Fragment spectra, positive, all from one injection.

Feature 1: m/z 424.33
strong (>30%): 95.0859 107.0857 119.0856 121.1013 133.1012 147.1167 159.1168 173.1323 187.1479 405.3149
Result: Low-mass fragments fit 119.0856 C9H11+, 107.0857 C8H11+, 95.0859 C7H11+. Eluted at 251 s.

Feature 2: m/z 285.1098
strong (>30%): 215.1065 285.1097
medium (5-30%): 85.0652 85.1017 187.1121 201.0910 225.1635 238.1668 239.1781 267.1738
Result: Low-mass fragments fit 85.1017 C6H13+, 85.0652 C5H9O+. Eluted at 250 s.

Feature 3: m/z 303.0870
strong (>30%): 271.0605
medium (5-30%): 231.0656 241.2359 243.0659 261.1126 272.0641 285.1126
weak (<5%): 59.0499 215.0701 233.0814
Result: Unassigned. Eluted at 260 s.

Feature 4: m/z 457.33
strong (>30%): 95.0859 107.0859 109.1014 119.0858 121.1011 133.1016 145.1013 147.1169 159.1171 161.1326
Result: Low-mass fragments fit 119.0858 C9H11+, 109.1014 C8H13+, 107.0859 C8H11+, 95.0859 C7H11+. Eluted at 255 s.

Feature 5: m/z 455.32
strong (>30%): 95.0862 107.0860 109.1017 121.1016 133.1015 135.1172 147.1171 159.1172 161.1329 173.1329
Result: Low-mass fragments fit 109.1017 C8H13+, 107.0860 C8H11+, 95.0862 C7H11+. Eluted at 261 s.

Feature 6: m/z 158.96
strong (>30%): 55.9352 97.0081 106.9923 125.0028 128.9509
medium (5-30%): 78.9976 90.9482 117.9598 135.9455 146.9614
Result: Probably not a sample metabolite as such: calcium adduct ion, CaC4H2NO2Na+. Eluted at 263 s.

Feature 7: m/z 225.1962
strong (>30%): 100.1124 225.1960
medium (5-30%): 61.0403 83.0861 93.0702 137.0119 143.1180 165.0067 165.0544
weak (<5%): 192.9109
Result: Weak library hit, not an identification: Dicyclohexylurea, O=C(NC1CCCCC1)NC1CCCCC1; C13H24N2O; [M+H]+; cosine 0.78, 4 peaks. Low-mass fragments fit 100.1124 C6H14N+, 93.0702 C7H9+, 83.0861 C6H11+. Eluted at 240 s.

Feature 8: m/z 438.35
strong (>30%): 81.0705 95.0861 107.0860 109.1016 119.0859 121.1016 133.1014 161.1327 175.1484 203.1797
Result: Low-mass fragments fit 119.0859 C9H11+, 109.1016 C8H13+, 107.0860 C8H11+, 95.0861 C7H11+, 81.0705 C6H9+. Eluted at 259 s.

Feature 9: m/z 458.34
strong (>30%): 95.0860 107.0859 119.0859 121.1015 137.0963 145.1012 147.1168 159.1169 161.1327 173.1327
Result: Low-mass fragments fit 137.0963 C9H13O+, 119.0859 C9H11+, 107.0859 C8H11+, 95.0860 C7H11+. Eluted at 241 s.

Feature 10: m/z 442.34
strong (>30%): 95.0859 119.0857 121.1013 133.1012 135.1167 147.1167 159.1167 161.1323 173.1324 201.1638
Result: The ion is C29H45O3+. What was isolated is the M+1 isotope of that ion. Eluted at 250 s.

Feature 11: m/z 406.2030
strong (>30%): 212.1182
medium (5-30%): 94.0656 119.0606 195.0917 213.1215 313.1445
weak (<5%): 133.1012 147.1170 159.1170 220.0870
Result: Low-mass fragments fit 119.0606 C7H7N2+, 94.0656 C6H8N+. Eluted at 249 s.

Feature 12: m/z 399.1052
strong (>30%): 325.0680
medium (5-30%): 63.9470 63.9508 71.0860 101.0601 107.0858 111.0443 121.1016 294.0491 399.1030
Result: Low-mass fragments fit 111.0443 C6H7O2+, 107.0858 C8H11+, 101.0601 C5H9O2+, 71.0860 C5H11+. Eluted at 254 s.

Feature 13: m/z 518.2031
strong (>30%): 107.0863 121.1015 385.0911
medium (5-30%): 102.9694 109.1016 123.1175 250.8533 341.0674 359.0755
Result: Low-mass fragments fit 109.1016 C8H13+, 107.0863 C8H11+. Eluted at 242 s.

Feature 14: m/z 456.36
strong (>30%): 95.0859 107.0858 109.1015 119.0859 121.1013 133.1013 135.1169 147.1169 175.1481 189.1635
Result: Low-mass fragments fit 119.0859 C9H11+, 109.1015 C8H13+, 107.0858 C8H11+, 95.0859 C7H11+. Eluted at 248 s.

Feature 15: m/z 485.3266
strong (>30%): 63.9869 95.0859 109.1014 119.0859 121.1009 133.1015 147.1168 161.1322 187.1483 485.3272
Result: Low-mass fragments fit 119.0859 C9H11+, 109.1014 C8H13+, 95.0859 C7H11+. Eluted at 258 s.

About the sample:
Source: Euphorbiaceae
Instrument: Q-Exactive Plus
Preparation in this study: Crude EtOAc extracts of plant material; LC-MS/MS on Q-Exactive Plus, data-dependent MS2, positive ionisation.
Setting: New Caledonia
Material: plant crude extract
Method: Q-Exactive Plus, ddMS2, positive mode
Extract: ethyl acetate
Dataset: New Caledonian Euphorbiaceae part2
